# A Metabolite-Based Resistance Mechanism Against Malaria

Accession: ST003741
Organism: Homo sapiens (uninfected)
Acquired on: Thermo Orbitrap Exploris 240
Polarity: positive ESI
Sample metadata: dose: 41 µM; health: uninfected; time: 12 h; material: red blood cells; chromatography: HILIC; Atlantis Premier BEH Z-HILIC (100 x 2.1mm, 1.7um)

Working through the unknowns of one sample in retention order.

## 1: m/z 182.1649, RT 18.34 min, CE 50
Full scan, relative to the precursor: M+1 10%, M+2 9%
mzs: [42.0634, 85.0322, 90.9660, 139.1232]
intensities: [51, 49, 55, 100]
Ion formula C10H20N3+; adduct and structure open. A better scan would help confirm this. Much of the strong signal is not assigned to this ion.

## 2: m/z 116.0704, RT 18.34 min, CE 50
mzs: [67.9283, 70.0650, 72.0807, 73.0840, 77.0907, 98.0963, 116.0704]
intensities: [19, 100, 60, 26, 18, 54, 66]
Neutral losses: CO2 to 72.0807, CH2O2 to 70.0650. Likely formula C5H9NO2 ([M+H]+, ion C5H10NO2+). A better scan would help confirm this. (p = 0.78) The spectrum may be mixed.
Chance of each structure for C5H9NO2 [M+H]+: Proline, O=C(O)C1CCCN1 (0.31) | Allylglycine, C=CCC(N)C(=O)O (0.03) | other (0.66)

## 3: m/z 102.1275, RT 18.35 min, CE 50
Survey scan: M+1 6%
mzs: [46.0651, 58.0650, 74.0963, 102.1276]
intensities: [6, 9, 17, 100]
Neutral losses: C2H4 to 74.0963, C4H8 to 46.0651. Fragments: 74.0963 C4H12N+, 58.0650 C3H8N+, 46.0651 C2H8N+. Likely Triethylamine, CCN(CC)CC (C6H15N, [M+H]+). (p = 0.71).
Chance of each structure for C6H15N [M+H]+: Triethylamine, CCN(CC)CC (0.71) | other (0.29)

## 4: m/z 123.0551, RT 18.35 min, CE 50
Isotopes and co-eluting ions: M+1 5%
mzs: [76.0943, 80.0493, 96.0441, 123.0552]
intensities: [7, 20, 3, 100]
Neutral losses: HCN to 96.0441, HNCO to 80.0493. Tentatively Nicotinamide, NC(=O)c1cccnc1 (C6H6N2O, [M+H]+). (p = 0.51).
Chance of each structure for C6H6N2O [M+H]+: Nicotinamide, NC(=O)c1cccnc1 (0.51) | Isonicotinamide, NC(=O)c1ccncc1 (0.12) | other (0.37)

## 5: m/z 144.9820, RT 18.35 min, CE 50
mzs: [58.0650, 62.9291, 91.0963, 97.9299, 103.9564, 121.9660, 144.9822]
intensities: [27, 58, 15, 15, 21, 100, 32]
Reads as inorganic or metal-containing ion. A better scan would help confirm this. (p = 0.78)

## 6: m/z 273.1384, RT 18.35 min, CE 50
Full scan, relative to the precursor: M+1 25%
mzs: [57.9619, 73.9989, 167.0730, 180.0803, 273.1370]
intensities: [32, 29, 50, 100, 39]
Tentative composition C19H17N2+. A better scan would help confirm this. (p = 0.87)

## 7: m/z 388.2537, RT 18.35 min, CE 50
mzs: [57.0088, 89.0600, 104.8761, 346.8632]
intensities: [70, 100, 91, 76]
Tentative composition C16H38NO9+. A better scan would help confirm this. Much of the strong signal is not assigned to this ion. The spectrum may be mixed.

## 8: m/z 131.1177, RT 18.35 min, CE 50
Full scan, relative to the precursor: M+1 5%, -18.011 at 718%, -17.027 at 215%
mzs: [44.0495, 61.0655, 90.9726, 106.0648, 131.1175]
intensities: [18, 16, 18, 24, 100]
Assigned ions: 61.0655 C3H9O+, 44.0495 C2H6N+. Ion formula C6H15N2O+; adduct and structure open.
